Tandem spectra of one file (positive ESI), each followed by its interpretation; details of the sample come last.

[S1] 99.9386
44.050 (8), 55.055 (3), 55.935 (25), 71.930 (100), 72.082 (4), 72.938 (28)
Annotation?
Likely inorganic or metal-containing ion. (p = 0.80).

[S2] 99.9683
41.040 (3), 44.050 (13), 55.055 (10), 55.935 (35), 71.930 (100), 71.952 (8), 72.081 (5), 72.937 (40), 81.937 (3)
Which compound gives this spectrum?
No formula scored well. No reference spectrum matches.

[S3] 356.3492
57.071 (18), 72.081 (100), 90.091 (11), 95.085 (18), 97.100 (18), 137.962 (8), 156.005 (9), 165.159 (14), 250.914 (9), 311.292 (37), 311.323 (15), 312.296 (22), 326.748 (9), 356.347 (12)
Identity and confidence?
Neutral losses: C2H7N to 311.292. By mass alone: 97.100 C7H13+, 95.085 C7H11+, 90.091 C4H12NO+, 72.081 C4H10N+. No formula scored well. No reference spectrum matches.

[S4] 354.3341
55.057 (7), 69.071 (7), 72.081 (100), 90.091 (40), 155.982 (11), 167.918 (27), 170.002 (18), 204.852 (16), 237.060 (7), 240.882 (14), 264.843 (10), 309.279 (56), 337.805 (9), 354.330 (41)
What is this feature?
By mass alone: 90.091 C4H12NO+, 72.081 C4H10N+. No formula scored well. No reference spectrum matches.

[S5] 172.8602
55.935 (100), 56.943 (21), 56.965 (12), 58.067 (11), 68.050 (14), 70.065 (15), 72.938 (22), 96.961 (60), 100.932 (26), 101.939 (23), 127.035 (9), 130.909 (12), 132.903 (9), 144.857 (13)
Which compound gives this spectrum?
No formula scored well. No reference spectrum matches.

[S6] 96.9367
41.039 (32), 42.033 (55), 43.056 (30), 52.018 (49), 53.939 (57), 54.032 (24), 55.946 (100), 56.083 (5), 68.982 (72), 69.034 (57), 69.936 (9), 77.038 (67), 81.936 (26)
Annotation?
No formula scored well. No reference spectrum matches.

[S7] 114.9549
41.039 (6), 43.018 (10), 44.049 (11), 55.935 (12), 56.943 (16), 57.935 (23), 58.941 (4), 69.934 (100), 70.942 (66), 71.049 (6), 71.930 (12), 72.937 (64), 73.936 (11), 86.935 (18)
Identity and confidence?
Likely inorganic or metal-containing ion. (p = 0.80).

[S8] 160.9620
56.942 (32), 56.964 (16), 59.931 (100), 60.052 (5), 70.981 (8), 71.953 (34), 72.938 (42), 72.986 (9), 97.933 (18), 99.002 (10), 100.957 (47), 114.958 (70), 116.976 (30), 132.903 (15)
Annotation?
Likely inorganic or metal-containing ion. (p = 0.80).

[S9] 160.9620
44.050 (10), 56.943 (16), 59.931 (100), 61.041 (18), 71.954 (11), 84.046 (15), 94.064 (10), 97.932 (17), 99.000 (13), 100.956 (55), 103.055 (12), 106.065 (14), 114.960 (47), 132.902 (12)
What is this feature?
No formula scored well. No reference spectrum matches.

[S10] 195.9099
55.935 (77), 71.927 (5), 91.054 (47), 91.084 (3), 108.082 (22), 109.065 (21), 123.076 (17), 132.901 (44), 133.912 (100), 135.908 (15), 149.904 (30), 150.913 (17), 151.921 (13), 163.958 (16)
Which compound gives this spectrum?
Neutral losses: CH2O2 to 149.904. No formula scored well. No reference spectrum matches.

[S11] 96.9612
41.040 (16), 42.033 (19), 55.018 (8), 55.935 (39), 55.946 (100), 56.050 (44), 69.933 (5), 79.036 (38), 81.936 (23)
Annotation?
Likely inorganic or metal-containing ion. (p = 0.80).

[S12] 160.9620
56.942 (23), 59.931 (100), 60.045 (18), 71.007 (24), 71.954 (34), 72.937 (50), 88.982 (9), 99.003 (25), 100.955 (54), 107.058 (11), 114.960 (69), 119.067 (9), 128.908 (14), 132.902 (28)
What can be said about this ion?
Likely inorganic or metal-containing ion. (p = 0.80).

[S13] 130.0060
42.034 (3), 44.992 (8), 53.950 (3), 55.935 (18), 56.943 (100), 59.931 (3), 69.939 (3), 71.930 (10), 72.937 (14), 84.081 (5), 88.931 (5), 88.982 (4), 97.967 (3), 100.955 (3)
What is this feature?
Likely inorganic or metal-containing ion. (p = 0.80).

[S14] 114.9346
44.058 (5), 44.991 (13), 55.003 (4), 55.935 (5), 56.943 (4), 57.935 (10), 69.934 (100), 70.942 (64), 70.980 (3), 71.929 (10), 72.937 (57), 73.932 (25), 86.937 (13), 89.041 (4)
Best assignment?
Likely inorganic or metal-containing ion. (p = 0.80).

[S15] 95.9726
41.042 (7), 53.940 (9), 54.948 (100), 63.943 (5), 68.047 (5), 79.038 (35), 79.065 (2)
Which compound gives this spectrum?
Likely inorganic or metal-containing ion. (p = 0.80).

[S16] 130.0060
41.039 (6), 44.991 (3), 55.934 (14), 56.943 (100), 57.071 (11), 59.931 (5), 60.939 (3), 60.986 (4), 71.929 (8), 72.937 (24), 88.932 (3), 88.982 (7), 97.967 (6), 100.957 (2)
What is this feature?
Likely inorganic or metal-containing ion. (p = 0.80).

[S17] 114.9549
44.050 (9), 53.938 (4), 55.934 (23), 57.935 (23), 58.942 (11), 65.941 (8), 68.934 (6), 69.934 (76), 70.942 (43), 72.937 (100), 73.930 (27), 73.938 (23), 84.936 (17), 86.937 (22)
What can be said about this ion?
Likely inorganic or metal-containing ion. (p = 0.80).

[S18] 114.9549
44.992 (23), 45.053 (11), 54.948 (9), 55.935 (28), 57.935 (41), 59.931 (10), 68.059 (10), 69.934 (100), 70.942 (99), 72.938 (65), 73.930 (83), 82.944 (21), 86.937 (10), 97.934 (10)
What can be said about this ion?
Likely inorganic or metal-containing ion. (p = 0.80).

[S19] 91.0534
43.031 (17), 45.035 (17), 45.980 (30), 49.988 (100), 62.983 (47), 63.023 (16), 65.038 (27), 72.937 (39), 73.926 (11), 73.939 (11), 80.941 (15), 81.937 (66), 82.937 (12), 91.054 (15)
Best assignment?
Neutral losses: C2H4 to 63.023. By mass alone: 65.038 C5H5+, 63.023 C5H3+. No formula scored well. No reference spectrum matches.

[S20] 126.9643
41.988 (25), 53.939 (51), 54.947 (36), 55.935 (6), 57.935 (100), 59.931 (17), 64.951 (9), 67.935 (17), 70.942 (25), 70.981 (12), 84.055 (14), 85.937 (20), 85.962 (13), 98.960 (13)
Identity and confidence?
Likely inorganic or metal-containing ion. (p = 0.80).

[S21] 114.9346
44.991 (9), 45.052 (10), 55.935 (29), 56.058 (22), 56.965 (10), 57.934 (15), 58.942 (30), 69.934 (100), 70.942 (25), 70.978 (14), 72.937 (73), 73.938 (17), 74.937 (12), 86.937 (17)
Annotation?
Likely inorganic or metal-containing ion. (p = 0.80).

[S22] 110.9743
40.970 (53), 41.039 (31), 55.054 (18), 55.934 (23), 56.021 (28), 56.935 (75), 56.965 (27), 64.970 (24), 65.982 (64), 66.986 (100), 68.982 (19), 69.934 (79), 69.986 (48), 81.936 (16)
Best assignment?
Neutral losses: CH2O2 to 64.970. No formula scored well. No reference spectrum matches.

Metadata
Organism: Homo sapiens
Mass spectrometer: 6545 Q-TOF LC/MS
Study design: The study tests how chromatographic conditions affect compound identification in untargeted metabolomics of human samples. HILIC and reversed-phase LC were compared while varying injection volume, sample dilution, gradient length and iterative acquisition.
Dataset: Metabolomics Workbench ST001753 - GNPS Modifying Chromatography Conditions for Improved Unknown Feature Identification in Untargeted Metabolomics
